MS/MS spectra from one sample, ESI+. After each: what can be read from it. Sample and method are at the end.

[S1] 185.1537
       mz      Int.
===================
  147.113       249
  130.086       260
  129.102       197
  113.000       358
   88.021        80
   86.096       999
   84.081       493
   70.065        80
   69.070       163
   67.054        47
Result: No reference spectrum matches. No confident formula. By mass alone: 129.102 C6H13N2O+, 69.070 C5H9+. Observed at 59 s.

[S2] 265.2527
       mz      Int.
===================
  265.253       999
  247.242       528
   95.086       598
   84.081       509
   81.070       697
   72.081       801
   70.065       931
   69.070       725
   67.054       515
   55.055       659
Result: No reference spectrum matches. No confident formula. Mass differences fit H2O to 247.242. By mass alone: 95.086 C7H11+, 81.070 C6H9+, 69.070 C5H9+, 67.054 C5H7+, 55.055 C4H7+. Observed at 59 s.

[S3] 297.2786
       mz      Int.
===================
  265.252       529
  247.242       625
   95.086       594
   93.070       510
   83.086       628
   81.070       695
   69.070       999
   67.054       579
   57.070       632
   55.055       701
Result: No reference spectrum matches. No confident formula. Mass differences fit CH4O to 265.252. By mass alone: 95.086 C7H11+, 93.070 C7H9+, 83.086 C6H11+, 81.070 C6H9+, 69.070 C5H9+, 67.054 C5H7+, 57.070 C4H9+, 55.055 C4H7+. Observed at 60 s.

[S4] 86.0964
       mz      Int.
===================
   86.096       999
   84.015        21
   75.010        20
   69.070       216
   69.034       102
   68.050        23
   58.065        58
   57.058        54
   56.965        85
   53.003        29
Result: Ion C5H12N+, likely [M+H]+ of C5H11N; structure open. Estimated probability 0.80. Observed at 60 s.
Peak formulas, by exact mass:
  m/z 58.065 C3H8N+
  m/z 69.070 C5H9+
  m/z 86.096 C5H12N+ precursor
Candidates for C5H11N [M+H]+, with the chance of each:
  pentan-2-imine, CCCC(C)=N (7%)
  Piperidine, C1CCNCC1 (6%)
  2-methylbutan-1-imine, CCC(C)C=N (3%)
  not listed (84%)

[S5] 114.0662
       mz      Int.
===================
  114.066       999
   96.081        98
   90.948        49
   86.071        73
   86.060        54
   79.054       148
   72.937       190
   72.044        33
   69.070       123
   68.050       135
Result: Ion formula C4H8N3O+; adduct and structure open. Observed at 61 s.

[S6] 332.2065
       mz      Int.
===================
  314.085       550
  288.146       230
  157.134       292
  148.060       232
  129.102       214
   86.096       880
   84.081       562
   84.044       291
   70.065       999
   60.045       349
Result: Ion C16H30NO6+, likely [M+H]+ of C16H29NO6; structure open. This scan alone may not settle the call. Estimated probability 0.76. Observed at 62 s.
Peak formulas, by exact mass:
  m/z 60.045 C2H6NO+
  m/z 70.065 C4H8N+
  m/z 84.044 C4H6NO+
  m/z 84.081 C5H10N+
  m/z 86.096 C5H12N+
  m/z 148.060 C5H10NO4+
Candidates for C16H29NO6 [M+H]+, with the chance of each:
  3-hydroxyundecanoyl glutamic acid, CCCCCCCCC(O)CC(=O)NC(CCC(=O)O)C(=O)O (in silico) (12%)
  not listed (88%)

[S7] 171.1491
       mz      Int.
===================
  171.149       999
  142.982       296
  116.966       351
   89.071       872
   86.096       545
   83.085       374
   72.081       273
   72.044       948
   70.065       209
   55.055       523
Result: Tentative composition C9H19N2O+. Estimated probability 0.63. Observed at 63 s.
Peak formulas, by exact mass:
  m/z 55.055 C4H7+
  m/z 70.065 C4H8N+
  m/z 72.044 C3H6NO+
  m/z 72.081 C4H10N+
  m/z 83.085 C6H11+
  m/z 86.096 C5H12N+
  m/z 89.071 C3H9N2O+
  m/z 171.149 C9H19N2O+ precursor
Candidates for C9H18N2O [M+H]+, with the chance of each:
  [(E)-hex-2-enyl] N,N-dimethylcarbamimidate, CCCC=CCOC(=N)N(C)C (10%)
  3-Cyclohexyl-1,1-dimethylurea, CN(C)C(=O)NC1CCCCC1 (7%)
  not listed (83%)

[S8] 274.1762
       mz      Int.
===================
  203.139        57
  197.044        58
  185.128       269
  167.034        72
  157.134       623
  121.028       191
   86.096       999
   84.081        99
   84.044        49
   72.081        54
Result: Ion C12H24N3O4+, likely [M+H]+ of C12H23N3O4; structure open. Class: Polypeptides. Estimated probability 0.96. Observed at 63 s.
Peak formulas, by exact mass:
  m/z 72.081 C4H10N+
  m/z 84.044 C4H6NO+
  m/z 84.081 C5H10N+
  m/z 86.096 C5H12N+
  m/z 121.028 C7H5O2+
  m/z 157.134 C8H17N2O+
  m/z 185.128 C9H17N2O2+
  m/z 203.139 C9H19N2O3+
Candidates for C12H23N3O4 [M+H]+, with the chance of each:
  Ile-Ala-Ala, CCC(C)C(N)C(=O)NC(C)C(=O)NC(C)C(=O)O (13%)
  Leu-Ala-Ala, CC(C)CC(N)C(=O)NC(C)C(=O)NC(C)C(=O)O (7%)
  Ala-Ile-Ala, CCC(C)C(NC(=O)C(C)N)C(=O)NC(C)C(=O)O (5%)
  Ala-Leu-Ala, CC(C)CC(NC(=O)C(C)N)C(=O)NC(C)C(=O)O (3%)
  not listed (72%)

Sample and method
MS platform: Q Exactive
Study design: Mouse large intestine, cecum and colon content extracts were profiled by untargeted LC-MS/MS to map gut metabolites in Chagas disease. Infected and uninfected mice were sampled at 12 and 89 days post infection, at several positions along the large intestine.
Sample metadata: run type: pooled QC; method: reverse phase C8, positive ESI, Q Exactive Plus, ddMS2
Data set: Mice GIMap Large-Intestine Positive
MassIVE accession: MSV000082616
